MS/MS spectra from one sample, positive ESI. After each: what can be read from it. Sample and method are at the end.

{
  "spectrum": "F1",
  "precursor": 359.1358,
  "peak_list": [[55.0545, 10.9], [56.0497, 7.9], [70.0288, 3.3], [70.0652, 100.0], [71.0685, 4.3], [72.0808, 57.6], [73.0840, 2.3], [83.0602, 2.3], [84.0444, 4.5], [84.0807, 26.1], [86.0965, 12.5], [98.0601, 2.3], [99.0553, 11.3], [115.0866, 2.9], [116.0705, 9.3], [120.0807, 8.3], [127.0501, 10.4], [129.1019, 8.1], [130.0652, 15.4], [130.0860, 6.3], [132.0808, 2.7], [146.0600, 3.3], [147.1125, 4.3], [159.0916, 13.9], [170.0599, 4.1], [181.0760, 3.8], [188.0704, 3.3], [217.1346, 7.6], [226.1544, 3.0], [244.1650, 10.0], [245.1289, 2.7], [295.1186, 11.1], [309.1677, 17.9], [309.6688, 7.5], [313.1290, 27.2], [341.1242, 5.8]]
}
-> Likely formula C17H18N4O5 ([M+H]+, ion C17H19N4O5+). Likely class: Carboxylic acids and derivatives. It comes off at 3.5 min.
Possible structures for C17H18N4O5 [M+H]+ (probability): 9% CN1CC(=O)N(CC(=O)NC(Cc2c[nH]c3ccccc23)C(=O)O)C1=O (in silico); 3% CC1NC(=O)N(CC(=O)NC(Cc2c[nH]c3ccccc23)C(=O)O)C1=O (in silico); 88% something else
Fragment ions: 55.0545 = C4H7+; 56.0497 = C3H6N+; 70.0652 = C4H8N+; 72.0808 = C4H10N+; 84.0444 = C4H6NO+; 84.0807 = C5H10N+; 86.0965 = C5H12N+; 99.0553 = C4H7N2O+; 116.0705 = C5H10NO2+; 120.0807 = C8H10N+; 127.0501 = C5H7N2O2+; 129.1019 = C6H13N2O+; 130.0652 = C9H8N+; 130.0860 = C6H12NO2+; 159.0916 = C10H11N2+; 170.0599 = C11H8NO+; 295.1186 = C16H15N4O2+ loss of CH2O2 + H2O; 313.1290 = C16H17N4O3+ loss of CH2O2; 341.1242 = C17H17N4O4+ loss of H2O

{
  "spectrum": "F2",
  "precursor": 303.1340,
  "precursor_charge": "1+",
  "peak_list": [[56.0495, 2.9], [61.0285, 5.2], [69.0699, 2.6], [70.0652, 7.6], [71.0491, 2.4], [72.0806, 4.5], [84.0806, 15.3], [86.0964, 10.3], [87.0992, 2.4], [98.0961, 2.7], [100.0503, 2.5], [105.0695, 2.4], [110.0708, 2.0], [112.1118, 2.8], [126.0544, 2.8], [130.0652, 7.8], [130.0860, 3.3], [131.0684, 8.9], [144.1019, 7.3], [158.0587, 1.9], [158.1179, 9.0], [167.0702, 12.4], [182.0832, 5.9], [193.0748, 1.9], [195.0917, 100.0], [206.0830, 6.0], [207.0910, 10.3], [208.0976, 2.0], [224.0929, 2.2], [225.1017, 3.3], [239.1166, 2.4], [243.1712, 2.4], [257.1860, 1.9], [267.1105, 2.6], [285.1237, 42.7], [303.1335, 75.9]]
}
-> Tentatively Aspergillspin B, OCC(O)C(O)CC(O)c1nccc2c1[nH]c1ccccc12 (C16H18N2O4, [M+H]+). It comes off at 3.5 min.
Possible structures for C16H18N2O4 [M+H]+ (probability): 65% Aspergillspin B, OCC(O)C(O)CC(O)c1nccc2c1[nH]c1ccccc12; 35% something else
Fragment ions: 61.0285 = C2H5O2+; 70.0652 = C4H8N+; 72.0806 = C4H10N+; 84.0806 = C5H10N+; 86.0964 = C5H12N+; 130.0652 = C9H8N+; 144.1019 = C7H14NO2+; 167.0702 = C9H11O3+; 195.0917 = C13H11N2+; 207.0910 = C14H11N2+ loss of C2H8O4; 285.1237 = C16H17N2O3+ loss of H2O; 303.1335 = C16H19N2O4+ precursor

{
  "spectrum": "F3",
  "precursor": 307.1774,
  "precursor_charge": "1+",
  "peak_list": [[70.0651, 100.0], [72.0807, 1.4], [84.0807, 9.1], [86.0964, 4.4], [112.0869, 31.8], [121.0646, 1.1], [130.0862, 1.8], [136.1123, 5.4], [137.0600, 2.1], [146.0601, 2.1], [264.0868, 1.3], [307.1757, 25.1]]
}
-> Likely formula C15H22N4O3 ([M+H]+, ion C15H23N4O3+). This scan alone may not settle the call. It comes off at 3.4 min.
Fragment ions: 70.0651 = C4H8N+; 84.0807 = C5H10N+; 86.0964 = C5H12N+; 112.0869 = C5H10N3+; 136.1123 = C9H14N+; 307.1757 = C15H23N4O3+ precursor

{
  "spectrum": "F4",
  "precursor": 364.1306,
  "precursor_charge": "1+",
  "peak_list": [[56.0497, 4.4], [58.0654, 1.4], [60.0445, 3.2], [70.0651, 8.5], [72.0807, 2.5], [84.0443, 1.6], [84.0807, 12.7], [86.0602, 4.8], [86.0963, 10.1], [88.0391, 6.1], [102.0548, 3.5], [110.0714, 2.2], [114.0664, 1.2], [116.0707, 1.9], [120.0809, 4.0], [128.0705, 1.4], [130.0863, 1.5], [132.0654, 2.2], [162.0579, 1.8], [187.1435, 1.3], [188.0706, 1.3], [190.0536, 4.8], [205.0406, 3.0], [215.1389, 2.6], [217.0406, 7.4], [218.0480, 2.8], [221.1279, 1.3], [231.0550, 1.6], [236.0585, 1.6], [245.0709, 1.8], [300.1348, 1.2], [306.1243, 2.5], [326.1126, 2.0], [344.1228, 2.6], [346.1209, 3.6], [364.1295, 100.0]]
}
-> Losses from the precursor: H2O to 346.1209. Fragments with one fitting formula: 132.0654 C5H10NO3+, 130.0863 C6H12NO2+, 128.0705 C6H10NO2+, 120.0809 C8H10N+, 116.0707 C5H10NO2+, 114.0664 C4H8N3O+, 110.0714 C5H8N3+, 102.0548 C4H8NO2+, 88.0391 C3H6NO2+, 86.0963 C5H12N+, 86.0602 C4H8NO+, 84.0807 C5H10N+, 84.0443 C4H6NO+, 72.0807 C4H10N+, 70.0651 C4H8N+, 60.0445 C2H6NO+, 58.0654 C3H8N+, 56.0497 C3H6N+. Tentative formulas, best first: C15H23N3NaO4S+ (96% of fragment height); C17H19FN3O5+ (96% of fragment height). It comes off at 3.6 min.

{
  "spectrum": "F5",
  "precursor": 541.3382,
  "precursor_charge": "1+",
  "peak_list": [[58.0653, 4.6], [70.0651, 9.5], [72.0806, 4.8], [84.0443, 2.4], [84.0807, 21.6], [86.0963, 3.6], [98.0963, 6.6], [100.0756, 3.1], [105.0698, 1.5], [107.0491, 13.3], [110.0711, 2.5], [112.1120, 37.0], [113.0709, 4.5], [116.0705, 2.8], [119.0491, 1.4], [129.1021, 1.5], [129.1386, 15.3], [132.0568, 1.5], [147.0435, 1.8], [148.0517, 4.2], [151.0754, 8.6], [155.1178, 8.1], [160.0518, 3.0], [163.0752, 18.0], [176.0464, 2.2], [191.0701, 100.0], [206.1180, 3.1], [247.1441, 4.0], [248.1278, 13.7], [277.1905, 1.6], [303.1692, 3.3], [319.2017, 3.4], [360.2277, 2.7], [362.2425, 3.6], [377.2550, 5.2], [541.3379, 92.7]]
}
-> Likely formula C30H44N4O5 ([M+H]+, ion C30H45N4O5+). It comes off at 3.6 min.
Fragment ions: 58.0653 = C3H8N+; 70.0651 = C4H8N+; 72.0806 = C4H10N+; 84.0807 = C5H10N+; 98.0963 = C6H12N+; 107.0491 = C7H7O+; 112.1120 = C7H14N+; 113.0709 = C5H9N2O+; 129.1386 = C7H17N2+; 151.0754 = C9H11O2+; 155.1178 = C8H15N2O+; 163.0752 = C10H11O2+; 191.0701 = C11H11O3+; 248.1278 = C14H18NO3+; 377.2550 = C20H33N4O3+; 541.3379 = C30H45N4O5+ precursor

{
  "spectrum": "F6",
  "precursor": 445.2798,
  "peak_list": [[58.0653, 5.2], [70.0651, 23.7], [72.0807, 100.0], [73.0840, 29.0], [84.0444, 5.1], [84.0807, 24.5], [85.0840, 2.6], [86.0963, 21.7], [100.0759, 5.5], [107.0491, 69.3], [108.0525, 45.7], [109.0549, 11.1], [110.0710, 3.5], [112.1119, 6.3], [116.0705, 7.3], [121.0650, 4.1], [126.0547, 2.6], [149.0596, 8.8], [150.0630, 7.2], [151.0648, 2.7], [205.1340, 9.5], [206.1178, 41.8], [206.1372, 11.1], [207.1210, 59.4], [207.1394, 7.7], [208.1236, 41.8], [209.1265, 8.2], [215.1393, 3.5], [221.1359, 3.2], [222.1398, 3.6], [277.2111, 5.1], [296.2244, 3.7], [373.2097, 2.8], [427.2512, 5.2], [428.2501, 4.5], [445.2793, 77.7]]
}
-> Fragments with one fitting formula: 116.0705 C5H10NO2+, 112.1119 C7H14N+, 107.0491 C7H7O+, 100.0759 C5H10NO+, 86.0963 C5H12N+, 84.0807 C5H10N+, 84.0444 C4H6NO+, 72.0807 C4H10N+, 70.0651 C4H8N+, 58.0653 C3H8N+. Tentative formulas, best first: C24H37N4O4+ (78% of fragment height). It comes off at 3.8 min.

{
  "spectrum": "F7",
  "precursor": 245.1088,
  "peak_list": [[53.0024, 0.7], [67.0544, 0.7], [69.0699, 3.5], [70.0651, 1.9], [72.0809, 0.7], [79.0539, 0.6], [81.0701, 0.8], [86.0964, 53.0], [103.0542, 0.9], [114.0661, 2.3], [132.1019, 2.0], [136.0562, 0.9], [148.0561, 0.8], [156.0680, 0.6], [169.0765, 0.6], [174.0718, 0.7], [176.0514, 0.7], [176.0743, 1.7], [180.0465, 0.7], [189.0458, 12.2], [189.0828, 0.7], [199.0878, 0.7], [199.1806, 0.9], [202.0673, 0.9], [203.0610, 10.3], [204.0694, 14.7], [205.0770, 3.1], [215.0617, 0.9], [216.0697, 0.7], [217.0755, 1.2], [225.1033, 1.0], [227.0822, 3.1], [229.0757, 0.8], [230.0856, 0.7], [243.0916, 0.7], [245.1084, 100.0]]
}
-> Losses from the precursor: C3H6 to 203.0610, C4H8 to 189.0458. Fragments with one fitting formula: 86.0964 C5H12N+. It comes off at 3.6 min.

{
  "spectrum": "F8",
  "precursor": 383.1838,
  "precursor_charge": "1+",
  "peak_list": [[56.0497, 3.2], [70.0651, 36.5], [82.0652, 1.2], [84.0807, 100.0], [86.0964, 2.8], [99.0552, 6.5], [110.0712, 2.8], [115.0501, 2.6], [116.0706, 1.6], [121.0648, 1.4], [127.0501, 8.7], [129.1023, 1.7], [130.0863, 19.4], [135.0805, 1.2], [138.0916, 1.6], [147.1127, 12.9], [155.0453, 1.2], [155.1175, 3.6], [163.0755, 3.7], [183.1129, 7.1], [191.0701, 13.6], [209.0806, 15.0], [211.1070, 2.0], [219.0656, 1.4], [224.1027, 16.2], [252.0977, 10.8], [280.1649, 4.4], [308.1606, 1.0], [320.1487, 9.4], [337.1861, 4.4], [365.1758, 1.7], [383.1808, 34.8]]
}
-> Tentative composition C18H27N2O7+. Likely class: Carboxylic acids and derivatives. It comes off at 3.4 min.
Fragment ions: 70.0651 = C4H8N+; 84.0807 = C5H10N+; 99.0552 = C4H7N2O+; 127.0501 = C5H7N2O2+; 130.0863 = C6H12NO2+; 147.1127 = C6H15N2O2+; 183.1129 = C9H15N2O2+; 191.0701 = C11H11O3+; 209.0806 = C11H13O4+; 320.1487 = C17H22NO5+ loss of CH5NO2; 383.1808 = C18H27N2O7+ precursor

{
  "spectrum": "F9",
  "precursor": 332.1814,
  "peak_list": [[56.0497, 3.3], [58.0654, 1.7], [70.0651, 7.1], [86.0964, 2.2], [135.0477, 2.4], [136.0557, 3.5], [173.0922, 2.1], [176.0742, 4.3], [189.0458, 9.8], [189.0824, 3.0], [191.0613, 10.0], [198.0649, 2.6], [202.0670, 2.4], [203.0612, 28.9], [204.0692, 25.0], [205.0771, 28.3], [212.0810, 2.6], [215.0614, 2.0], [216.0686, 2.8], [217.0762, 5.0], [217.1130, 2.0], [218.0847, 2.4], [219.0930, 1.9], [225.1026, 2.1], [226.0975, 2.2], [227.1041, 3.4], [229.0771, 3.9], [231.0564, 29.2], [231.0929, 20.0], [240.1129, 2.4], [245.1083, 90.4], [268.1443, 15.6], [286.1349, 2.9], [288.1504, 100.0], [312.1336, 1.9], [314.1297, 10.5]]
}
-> Ion formula C14H26N3O6+; adduct and structure open. This scan alone may not settle the call. Much of the strong signal is not assigned to this ion. It comes off at 3.6 min.

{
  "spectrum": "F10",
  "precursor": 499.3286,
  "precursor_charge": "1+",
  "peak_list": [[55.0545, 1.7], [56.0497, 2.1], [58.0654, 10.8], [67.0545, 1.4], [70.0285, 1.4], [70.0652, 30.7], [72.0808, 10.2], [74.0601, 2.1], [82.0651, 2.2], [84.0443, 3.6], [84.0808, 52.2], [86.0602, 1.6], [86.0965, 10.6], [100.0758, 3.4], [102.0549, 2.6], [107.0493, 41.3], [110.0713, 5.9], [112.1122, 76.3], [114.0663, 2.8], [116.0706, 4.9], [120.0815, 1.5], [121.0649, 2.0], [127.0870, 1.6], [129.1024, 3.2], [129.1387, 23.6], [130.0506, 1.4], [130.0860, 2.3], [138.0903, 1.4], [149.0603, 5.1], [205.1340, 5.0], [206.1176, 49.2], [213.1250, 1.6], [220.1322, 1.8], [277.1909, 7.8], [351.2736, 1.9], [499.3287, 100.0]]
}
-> [M+H]+ of C28H42N4O4; a weak lead is O=C(CCc1ccccc1O)NCCCNCCCCNCCCNC(=O)CCc1ccccc1O or something close to it. Likely class: Phenols. It comes off at 3.5 min.
Possible structures for C28H42N4O4 [M+H]+ (probability): 17% O=C(CCc1ccccc1O)NCCCNCCCCNCCCNC(=O)CCc1ccccc1O; 7% NCCCNCCCCN(CCCNC(=O)CCc1ccc(O)cc1)C(=O)CCc1ccc(O)cc1 (in silico); 4% O=C(CCc1ccc(O)cc1)NCCCNCCCCNCCCNC(=O)CCc1ccc(O)cc1; 72% something else
Fragment ions: 58.0654 = C3H8N+; 70.0652 = C4H8N+; 72.0808 = C4H10N+; 84.0443 = C4H6NO+; 84.0808 = C5H10N+; 86.0965 = C5H12N+; 100.0758 = C5H10NO+; 107.0493 = C7H7O+; 110.0713 = C5H8N3+; 112.1122 = C7H14N+; 116.0706 = C5H10NO2+; 129.1024 = C6H13N2O+; 129.1387 = C7H17N2+; 149.0603 = C9H9O2+; 205.1340 = C12H17N2O+; 206.1176 = C12H16NO2+; 277.1909 = C16H25N2O2+; 499.3287 = C28H43N4O4+ precursor

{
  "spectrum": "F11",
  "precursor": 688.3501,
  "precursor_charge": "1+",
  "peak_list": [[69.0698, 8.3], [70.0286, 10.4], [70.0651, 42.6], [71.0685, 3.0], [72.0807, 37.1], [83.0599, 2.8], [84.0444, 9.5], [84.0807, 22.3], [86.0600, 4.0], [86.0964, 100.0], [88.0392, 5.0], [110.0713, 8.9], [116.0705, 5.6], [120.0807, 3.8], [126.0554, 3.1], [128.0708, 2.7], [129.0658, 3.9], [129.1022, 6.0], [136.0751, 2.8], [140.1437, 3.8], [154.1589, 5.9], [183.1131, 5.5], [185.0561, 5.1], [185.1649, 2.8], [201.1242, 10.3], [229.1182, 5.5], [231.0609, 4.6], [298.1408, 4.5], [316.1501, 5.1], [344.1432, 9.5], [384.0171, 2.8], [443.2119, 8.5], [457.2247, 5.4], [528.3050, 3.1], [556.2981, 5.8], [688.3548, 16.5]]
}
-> Fragments with one fitting formula: 154.1589 C10H20N+, 129.1022 C6H13N2O+, 116.0705 C5H10NO2+, 110.0713 C5H8N3+, 86.0964 C5H12N+, 84.0807 C5H10N+, 84.0444 C4H6NO+, 72.0807 C4H10N+, 70.0651 C4H8N+, 70.0286 C3H4NO+, 69.0698 C5H9+. It comes off at 3.8 min.

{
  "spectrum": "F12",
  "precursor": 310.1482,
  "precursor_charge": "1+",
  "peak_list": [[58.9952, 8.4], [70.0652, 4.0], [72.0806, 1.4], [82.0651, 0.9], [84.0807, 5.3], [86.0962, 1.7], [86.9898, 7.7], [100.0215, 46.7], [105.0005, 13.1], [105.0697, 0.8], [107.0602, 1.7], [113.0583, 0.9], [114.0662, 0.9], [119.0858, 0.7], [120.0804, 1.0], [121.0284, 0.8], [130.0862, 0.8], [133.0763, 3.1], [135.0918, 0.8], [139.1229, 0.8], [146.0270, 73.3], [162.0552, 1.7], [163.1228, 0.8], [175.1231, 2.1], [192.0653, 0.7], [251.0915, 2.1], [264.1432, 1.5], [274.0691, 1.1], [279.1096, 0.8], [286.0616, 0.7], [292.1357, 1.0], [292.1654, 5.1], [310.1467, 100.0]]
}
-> Tentative formulas, best first: C16H24NO3S+ (75% of fragment height). The first would be C16H23NO3S as [M+H]+. Assuming C16H24NO3S+: assigned ions: 146.0270 C5H8NO2S+, 105.0005 C3H5O2S+, 100.0215 C4H6NS+, 86.9898 C3H3OS+, 84.0807 C5H10N+, 70.0652 C4H8N+, 58.9952 C2H3S+. It comes off at 3.5 min.

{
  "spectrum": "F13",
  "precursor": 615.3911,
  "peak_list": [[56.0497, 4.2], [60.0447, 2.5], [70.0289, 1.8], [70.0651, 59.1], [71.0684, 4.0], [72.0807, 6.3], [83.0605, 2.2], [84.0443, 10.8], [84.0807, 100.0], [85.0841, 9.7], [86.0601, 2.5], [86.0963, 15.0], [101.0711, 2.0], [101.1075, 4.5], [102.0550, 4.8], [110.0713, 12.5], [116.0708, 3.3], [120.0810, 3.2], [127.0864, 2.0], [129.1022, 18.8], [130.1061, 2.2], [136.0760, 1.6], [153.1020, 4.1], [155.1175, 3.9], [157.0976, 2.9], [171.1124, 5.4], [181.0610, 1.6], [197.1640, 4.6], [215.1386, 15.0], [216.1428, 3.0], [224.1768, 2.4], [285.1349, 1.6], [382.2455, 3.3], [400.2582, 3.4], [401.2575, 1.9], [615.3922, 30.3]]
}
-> Likely formula C28H51N7O8 ([M+H]+, ion C28H52N7O8+). Likely class: Polypeptides. What was isolated is the M+1 isotope of that ion. It comes off at 3.5 min.

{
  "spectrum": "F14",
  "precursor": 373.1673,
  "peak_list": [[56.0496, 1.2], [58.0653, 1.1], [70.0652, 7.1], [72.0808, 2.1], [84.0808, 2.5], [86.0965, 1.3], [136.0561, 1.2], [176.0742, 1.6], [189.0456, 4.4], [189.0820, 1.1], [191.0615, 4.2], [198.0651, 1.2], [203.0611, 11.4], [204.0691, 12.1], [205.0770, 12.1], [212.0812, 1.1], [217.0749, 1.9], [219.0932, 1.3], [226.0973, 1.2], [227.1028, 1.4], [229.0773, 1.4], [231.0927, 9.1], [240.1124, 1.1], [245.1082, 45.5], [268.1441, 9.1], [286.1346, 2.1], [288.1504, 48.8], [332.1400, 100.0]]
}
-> Tentative composition C19H22FN4O3+. It comes off at 3.7 min.
Fragment ions: 70.0652 = C4H8N+; 191.0615 = C10H8FN2O+; 205.0770 = C11H10FN2O+; 231.0927 = C13H12FN2O+; 268.1441 = C16H18N3O+; 332.1400 = C17H19FN3O3+ loss of C2H3N

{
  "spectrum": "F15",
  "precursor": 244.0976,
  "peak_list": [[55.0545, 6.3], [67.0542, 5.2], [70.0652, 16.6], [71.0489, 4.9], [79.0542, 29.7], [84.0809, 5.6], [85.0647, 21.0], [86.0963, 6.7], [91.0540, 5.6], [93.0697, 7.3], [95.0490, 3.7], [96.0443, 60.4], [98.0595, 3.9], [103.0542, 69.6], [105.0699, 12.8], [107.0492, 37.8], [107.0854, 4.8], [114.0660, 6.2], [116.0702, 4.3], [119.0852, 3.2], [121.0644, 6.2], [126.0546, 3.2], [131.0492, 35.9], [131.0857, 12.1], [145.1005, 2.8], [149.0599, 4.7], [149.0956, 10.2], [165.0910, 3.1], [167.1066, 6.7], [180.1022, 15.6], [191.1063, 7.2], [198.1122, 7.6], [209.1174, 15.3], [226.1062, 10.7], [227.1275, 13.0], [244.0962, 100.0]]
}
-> Tentative composition C14H14NO3+. It comes off at 3.6 min.
Possible structures for C14H14NO3 [M]+ (probability): 38% 2-(3-hydroxypyridin-1-ium-1-yl)-3-phenylpropanoate, O=C(O)C(Cc1ccccc1)[n+]1cccc(O)c1; 62% something else
Fragment ions: 55.0545 = C4H7+; 67.0542 = C5H7+; 70.0652 = C4H8N+; 71.0489 = C4H7O+; 79.0542 = C6H7+; 85.0647 = C5H9O+; 91.0540 = C7H7+; 93.0697 = C7H9+; 95.0490 = C6H7O+; 96.0443 = C5H6NO+; 98.0595 = C5H8NO+; 103.0542 = C8H7+; 105.0699 = C8H9+; 107.0492 = C7H7O+; 107.0854 = C8H11+; 119.0852 = C9H11+; 121.0644 = C8H9O+; 126.0546 = C6H8NO2+; 131.0492 = C9H7O+; 131.0857 = C10H11+; 145.1005 = C11H13+ loss of C3HNO3; 149.0599 = C9H9O2+ loss of C5H5NO; 244.0962 = C14H14NO3+ precursor

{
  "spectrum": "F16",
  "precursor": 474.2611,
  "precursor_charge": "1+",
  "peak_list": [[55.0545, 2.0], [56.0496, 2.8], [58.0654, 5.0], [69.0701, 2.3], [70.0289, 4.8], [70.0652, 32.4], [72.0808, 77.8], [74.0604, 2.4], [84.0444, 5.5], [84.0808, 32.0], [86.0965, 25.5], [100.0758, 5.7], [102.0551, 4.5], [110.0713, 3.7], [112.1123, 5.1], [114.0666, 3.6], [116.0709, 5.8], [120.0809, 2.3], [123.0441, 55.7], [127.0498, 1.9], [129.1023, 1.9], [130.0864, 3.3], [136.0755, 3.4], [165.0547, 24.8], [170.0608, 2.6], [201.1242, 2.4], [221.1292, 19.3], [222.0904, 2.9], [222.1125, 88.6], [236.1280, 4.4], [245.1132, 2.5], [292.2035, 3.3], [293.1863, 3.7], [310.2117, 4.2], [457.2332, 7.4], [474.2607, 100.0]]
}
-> [M+H]+ of C25H35N3O6; a weak lead is NCCCCN(CCCNC(=O)CCc1ccc(O)c(O)c1)C(=O)CCc1ccc(O)c(O)c1 or something close to it. Likely class: Phenols. It comes off at 3.5 min.
Possible structures for C25H35N3O6 [M+H]+ (probability): 31% NCCCCN(CCCNC(=O)CCc1ccc(O)c(O)c1)C(=O)CCc1ccc(O)c(O)c1; 14% Di-dihydrocaffeoyl spermidine, O=C(CCc1ccc(O)c(O)c1)NCCCCNCCCNC(=O)CCc1ccc(O)c(O)c1; 7% NCCCN(CCCCNC(=O)CCc1ccc(O)c(O)c1)C(=O)CCc1ccc(O)c(O)c1; 6% NCCCNCCCCN(C(=O)CCc1ccc(O)c(O)c1)C(=O)CCc1ccc(O)c(O)c1; 42% something else
Fragment ions: 58.0654 = C3H8N+; 70.0289 = C3H4NO+; 70.0652 = C4H8N+; 72.0808 = C4H10N+; 84.0444 = C4H6NO+; 84.0808 = C5H10N+; 86.0965 = C5H12N+; 100.0758 = C5H10NO+; 102.0551 = C4H8NO2+; 110.0713 = C5H8N3+; 112.1123 = C7H14N+; 114.0666 = C4H8N3O+; 116.0709 = C5H10NO2+; 123.0441 = C7H7O2+; 165.0547 = C9H9O3+; 221.1292 = C12H17N2O2+; 222.1125 = C12H16NO3+; 236.1280 = C13H18NO3+; 293.1863 = C16H25N2O3+; 310.2117 = C16H28N3O3+; 457.2332 = C25H33N2O6+ loss of NH3; 474.2607 = C25H36N3O6+ precursor

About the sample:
Sample origin: Mus musculus
Instrument: Q Exactive
Strain: C57BL/6J
Method: Q Exactive
Material: feces
Dataset: Hyperglycemic Gut Antibiotic Resilience
Accession: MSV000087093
